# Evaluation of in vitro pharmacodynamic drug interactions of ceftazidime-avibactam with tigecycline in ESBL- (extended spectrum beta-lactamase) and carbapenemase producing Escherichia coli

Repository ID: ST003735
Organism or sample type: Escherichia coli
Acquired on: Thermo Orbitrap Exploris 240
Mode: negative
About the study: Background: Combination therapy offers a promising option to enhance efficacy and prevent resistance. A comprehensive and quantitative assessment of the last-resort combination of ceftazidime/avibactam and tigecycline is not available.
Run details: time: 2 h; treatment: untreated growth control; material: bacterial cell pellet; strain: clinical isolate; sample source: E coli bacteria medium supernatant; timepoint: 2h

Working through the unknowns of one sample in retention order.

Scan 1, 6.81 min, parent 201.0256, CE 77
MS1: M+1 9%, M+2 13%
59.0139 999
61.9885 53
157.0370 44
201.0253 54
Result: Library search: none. Candidate ion formulas, none certain: C5H13O4S2-, score 0.13.

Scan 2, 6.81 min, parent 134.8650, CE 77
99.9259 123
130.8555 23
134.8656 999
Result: Likely inorganic or metal-containing ion. This scan alone may not settle the call. The spectrum may be mixed.

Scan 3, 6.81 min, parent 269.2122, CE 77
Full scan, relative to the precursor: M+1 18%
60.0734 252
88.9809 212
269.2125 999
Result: Best ion formula, uncertain: C16H29O3-. This scan alone may not settle the call.

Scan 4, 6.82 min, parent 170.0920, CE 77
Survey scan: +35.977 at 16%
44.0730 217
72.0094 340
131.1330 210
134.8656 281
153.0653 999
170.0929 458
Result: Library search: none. No formula scored well. Mass differences fit NH3 to 153.0653.

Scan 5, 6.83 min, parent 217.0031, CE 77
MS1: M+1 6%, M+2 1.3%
53.9064 59
59.0139 999 C2H3O2- (C2H6O6S lost)
99.0496 60
100.1243 53
174.9931 362
197.1196 60
217.0026 94 C4H9O8S- precursor
Result: Best ion formula, uncertain: C4H9O8S-. This ion alone may not settle the call.

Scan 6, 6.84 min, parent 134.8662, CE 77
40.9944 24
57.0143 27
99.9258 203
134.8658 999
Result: Likely inorganic or metal-containing ion. This scan alone may not settle the call. The spectrum may be mixed.

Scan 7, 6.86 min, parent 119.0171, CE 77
59.9673 86
60.9752 100 CHOS- (C3H6O lost)
76.9701 644 CHO2S- (C3H6 lost)
80.0021 78
119.0169 999 C4H7O2S- precursor
Result: Best ion formula, uncertain: C4H7O2S-. Class: Sulfonyls. The spectrum may be mixed.

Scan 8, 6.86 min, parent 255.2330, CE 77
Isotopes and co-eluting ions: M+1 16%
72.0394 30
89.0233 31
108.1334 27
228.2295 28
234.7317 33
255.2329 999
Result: Best ion formula, uncertain: C16H31O2-.

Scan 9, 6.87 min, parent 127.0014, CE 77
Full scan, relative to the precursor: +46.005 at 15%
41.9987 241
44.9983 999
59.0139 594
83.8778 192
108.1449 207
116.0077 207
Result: Probably not a sample metabolite as such: salt cluster ion, C3H4O4Na-.

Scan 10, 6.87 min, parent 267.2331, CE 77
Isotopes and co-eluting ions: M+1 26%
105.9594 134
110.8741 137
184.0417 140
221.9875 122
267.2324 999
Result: Best ion formula, uncertain: C17H31O2-.

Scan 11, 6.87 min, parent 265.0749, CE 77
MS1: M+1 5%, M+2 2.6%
59.0138 999 C2H3O2-
121.0889 533
129.0411 171
240.2200 120
Result: Likely formula C10H18O6S ([M-H]-, ion C10H17O6S-). This scan alone may not settle the call.

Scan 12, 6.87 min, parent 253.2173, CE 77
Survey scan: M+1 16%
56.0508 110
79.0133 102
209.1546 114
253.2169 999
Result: A weak lead: FA 16:1, C16H30O2, [M-H]-.

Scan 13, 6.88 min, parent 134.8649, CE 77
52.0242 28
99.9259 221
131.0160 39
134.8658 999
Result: Likely inorganic or metal-containing ion. This scan alone may not settle the call. The spectrum may be mixed.

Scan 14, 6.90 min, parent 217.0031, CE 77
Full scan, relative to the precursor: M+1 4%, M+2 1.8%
59.0139 999 C2H3O2- (C2H6O6S lost)
99.0677 59
147.0034 62
174.9925 304 C2H7O7S- (C2H2O lost)
217.0033 97 C4H9O8S- precursor
Result: Best ion formula, uncertain: C4H9O8S-. This ion alone may not settle the call.

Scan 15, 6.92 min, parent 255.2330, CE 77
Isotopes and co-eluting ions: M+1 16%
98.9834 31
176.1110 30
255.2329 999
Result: The ion is C16H31O2-. This scan alone may not settle the call.

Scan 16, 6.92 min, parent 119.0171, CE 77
59.9676 106
60.9752 128 CHOS- (C3H6O lost)
76.9701 730 CHO2S- (C3H6 lost)
101.0066 94 C4H5OS- (H2O lost)
119.0171 999 C4H7O2S- precursor
Result: Best ion formula, uncertain: C4H7O2S-. Class: Sulfonyls. The spectrum may be mixed.

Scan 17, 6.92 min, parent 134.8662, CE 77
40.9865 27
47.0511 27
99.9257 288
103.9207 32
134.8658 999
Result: Likely inorganic or metal-containing ion. The spectrum may be mixed.

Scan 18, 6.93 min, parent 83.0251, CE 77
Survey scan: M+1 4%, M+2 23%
41.0145 427
41.0409 76
43.9492 87
68.0023 78 C2N2O-•
83.0251 999 C3H3N2O- precursor
Result: Likely formula C3H4N2O ([M-H]-, ion C3H3N2O-).

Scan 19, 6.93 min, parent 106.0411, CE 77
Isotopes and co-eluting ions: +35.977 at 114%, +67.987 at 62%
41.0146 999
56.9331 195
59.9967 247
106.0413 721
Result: Likely formula C5H5N3 ([M-H]-, ion C5H4N3-).

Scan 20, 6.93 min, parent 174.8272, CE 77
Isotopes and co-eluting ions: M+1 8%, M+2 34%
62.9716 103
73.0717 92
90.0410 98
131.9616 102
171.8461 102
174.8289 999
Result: Likely inorganic or metal-containing ion.

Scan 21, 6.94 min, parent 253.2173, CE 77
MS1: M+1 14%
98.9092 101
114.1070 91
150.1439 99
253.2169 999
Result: The ion is C16H29O2-.

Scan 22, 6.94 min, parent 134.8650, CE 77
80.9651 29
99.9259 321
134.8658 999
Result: Likely inorganic or metal-containing ion. The spectrum may be mixed.

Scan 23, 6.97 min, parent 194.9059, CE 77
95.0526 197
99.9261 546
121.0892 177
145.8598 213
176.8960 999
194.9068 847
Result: Likely inorganic or metal-containing ion.

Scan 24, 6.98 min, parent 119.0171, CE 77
60.9717 81
60.9754 246 CHOS- (C3H6O lost)
76.9700 801 CHO2S- (C3H6 lost)
119.0172 999 C4H7O2S- precursor
Result: Best ion formula, uncertain: C4H7O2S-. The spectrum may be mixed.

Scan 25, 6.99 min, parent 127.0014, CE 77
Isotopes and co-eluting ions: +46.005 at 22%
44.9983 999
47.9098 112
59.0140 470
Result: Probably not a sample metabolite as such: salt cluster ion, C3H4O4Na-. This scan alone may not settle the call.

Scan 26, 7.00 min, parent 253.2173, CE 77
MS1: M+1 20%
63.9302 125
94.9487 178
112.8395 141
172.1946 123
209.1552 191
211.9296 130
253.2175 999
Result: A weak lead: FA 16:1, C16H30O2, [M-H]-.

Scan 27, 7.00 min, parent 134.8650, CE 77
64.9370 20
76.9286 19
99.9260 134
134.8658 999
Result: Likely inorganic or metal-containing ion. This scan alone may not settle the call. The spectrum may be mixed.

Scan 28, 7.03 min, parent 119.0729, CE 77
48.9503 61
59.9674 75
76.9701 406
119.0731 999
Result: Likely inorganic or metal-containing ion. This scan alone may not settle the call. The spectrum may be mixed.

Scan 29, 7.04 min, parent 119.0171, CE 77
59.9677 100
60.9753 153 CHOS- (C3H6O lost)
76.9701 619 CHO2S- (C3H6 lost)
101.0069 83 C4H5OS- (H2O lost)
119.0170 999 C4H7O2S- precursor
Result: Best ion formula, uncertain: C4H7O2S-. The spectrum may be mixed.

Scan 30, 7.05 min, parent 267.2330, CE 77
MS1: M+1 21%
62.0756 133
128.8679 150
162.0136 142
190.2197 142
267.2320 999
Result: Best ion formula, uncertain: C17H31O2-.

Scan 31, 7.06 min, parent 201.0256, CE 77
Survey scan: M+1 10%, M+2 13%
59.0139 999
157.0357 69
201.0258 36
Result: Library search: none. Candidate ion formulas, none certain: C5H13O4S2-, score 0.26.

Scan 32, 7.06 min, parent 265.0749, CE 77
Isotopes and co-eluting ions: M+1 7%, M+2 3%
59.0139 999 C2H3O2-
71.0473 170
76.0564 168
109.0442 184
207.0476 183
Result: Likely formula C10H18O6S ([M-H]-, ion C10H17O6S-). This scan alone may not settle the call.

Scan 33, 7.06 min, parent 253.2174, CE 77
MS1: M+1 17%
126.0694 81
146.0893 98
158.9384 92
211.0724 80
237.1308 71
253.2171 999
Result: Best ion formula, uncertain: C16H29O2-.

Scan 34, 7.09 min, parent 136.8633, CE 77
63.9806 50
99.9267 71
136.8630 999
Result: Likely inorganic or metal-containing ion. This scan alone may not settle the call. The spectrum may be mixed.
